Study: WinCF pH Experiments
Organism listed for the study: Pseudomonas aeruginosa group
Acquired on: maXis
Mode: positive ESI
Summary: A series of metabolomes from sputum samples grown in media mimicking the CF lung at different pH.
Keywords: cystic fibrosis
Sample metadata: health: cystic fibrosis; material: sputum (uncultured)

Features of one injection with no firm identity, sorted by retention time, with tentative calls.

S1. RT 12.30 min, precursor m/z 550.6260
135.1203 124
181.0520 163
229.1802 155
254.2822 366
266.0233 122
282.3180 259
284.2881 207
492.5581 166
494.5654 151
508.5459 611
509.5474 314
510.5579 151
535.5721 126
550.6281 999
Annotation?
Tentative composition C38H80N+. A better scan would help confirm this. Some main peaks are unassigned, so the spectrum may be mixed.

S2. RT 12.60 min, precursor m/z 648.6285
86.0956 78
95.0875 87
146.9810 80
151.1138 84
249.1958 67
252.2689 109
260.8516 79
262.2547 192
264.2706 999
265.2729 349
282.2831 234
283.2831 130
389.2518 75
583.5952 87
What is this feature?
The ion is C42H82NO3+. A better scan would help confirm this.

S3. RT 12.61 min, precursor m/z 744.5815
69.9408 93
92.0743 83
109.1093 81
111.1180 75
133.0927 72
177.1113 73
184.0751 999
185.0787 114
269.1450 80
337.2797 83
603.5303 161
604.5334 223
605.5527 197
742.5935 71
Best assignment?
Tentatively the lipid PC O-34:3 (C42H80NO7P, [M+H]+). What was isolated is the M+2 isotope of that ion.

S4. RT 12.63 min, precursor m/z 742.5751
117.0712 90
124.0861 72
125.0000 138 C2H6O4P+
155.9238 77
168.1561 85
184.0736 999
185.0765 121
193.1600 86
263.2423 75
265.2498 100
319.2574 77
365.3007 80
603.5323 212 C39H71O4+
742.5729 72 C42H81NO7P+ precursor
Which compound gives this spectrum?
Ion C42H81NO7P+, likely [M+H]+ of C42H80NO7P; structure open. Class: Glycerophospholipids.
